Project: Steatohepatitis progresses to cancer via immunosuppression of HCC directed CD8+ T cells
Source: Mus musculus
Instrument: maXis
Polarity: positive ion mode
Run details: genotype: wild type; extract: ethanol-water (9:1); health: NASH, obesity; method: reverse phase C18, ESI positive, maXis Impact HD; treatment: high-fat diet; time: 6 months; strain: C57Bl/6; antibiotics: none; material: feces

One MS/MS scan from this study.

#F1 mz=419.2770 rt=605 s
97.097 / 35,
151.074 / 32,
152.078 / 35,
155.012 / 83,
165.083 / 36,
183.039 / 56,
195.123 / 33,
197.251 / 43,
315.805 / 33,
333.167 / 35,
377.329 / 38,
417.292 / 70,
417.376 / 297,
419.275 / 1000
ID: No confident formula. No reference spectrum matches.
